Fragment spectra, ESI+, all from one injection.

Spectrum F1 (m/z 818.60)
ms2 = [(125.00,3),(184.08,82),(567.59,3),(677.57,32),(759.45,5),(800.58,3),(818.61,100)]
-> Ion formula probably C48H85NO7P+. Observed at 51 s.

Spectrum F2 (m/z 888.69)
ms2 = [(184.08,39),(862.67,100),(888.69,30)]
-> Likely formula C53H96NO8P ([M+H-H2O]+, ion C53H95NO7P+). Confidence 0.72. Observed at 49 s.

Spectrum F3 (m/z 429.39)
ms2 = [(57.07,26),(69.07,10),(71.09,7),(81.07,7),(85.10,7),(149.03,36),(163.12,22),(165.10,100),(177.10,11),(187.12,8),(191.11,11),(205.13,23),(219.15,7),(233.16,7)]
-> Ion formula probably C26H53O4+. The call may need more than this one scan. Observed at 31 s.

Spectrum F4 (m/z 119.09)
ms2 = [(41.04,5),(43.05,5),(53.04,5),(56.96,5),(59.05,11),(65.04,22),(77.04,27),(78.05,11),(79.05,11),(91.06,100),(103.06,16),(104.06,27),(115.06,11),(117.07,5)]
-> Ion formula probably C6H15S+. Observed at 35 s.

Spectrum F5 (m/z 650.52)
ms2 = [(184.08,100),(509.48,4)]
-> Tentatively the lipid SM 29:1;O2 (C34H69N2O6P, [M+NH4]+). Confidence 0.62. Observed at 105 s.

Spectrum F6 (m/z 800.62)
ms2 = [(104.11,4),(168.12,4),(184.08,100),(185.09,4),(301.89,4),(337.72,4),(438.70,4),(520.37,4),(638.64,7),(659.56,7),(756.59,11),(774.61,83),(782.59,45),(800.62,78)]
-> Ion formula probably C45H87NO8P+. Confidence 0.74. Observed at 109 s.

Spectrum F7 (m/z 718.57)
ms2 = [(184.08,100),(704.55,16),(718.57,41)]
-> Ion formula probably C40H81NO7P+. This scan alone may not settle the call. Observed at 48 s.

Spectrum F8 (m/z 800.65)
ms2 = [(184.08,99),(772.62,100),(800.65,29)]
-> Likely formula C46H90NO7P ([M+H]+, ion C46H91NO7P+). Confidence 0.75. Observed at 50 s.

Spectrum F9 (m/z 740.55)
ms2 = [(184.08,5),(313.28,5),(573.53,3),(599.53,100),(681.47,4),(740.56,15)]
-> Likely the lipid PC O-32:1 (C40H80NO7P, [M+Na]+). Another ion of the same compound would help confirm this. Confidence 0.79. Observed at 50 s.

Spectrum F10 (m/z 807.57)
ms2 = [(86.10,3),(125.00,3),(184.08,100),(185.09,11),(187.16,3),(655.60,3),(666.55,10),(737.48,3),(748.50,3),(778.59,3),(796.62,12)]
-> Ion formula probably C45H80N2O8P+. Confidence 0.60. Observed at 110 s.

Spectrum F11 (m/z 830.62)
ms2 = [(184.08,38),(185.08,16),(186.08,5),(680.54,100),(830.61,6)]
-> Ion formula probably C46H89NO9P+. Observed at 108 s.

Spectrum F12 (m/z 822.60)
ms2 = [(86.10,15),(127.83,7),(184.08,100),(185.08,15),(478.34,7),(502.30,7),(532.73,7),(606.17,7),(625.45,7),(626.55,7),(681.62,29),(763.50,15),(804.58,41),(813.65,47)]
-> Ion formula probably C47H85NO8P+. Observed at 110 s.

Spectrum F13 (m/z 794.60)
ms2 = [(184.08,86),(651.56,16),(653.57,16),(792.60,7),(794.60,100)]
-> Ion formula probably C46H85NO7P+. Observed at 50 s.

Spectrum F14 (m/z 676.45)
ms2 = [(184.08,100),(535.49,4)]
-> Ion formula probably C35H67NO9P+. Observed at 101 s.

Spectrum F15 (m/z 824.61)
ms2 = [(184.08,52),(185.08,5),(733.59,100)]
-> Tentatively the lipid PC 37:1 (C45H88NO8P, [M+Na]+). Another ion of the same compound would help confirm this. Confidence 0.62. Observed at 102 s.

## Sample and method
Acquired on: ABI Sciex 6600 TripleTOF
Study design: Untargeted metabolomics of MCF-7 breast cancer cells comparing control cells with YEATS4 knockdown cells. The study tests how this histone crotonylation reader affects fatty acid metabolism. Pooled QC samples were also run.
Sample: run type: pooled QC; material: Breast cancer cells; sample source: MCF-7 cell; treatment: quality control
Project: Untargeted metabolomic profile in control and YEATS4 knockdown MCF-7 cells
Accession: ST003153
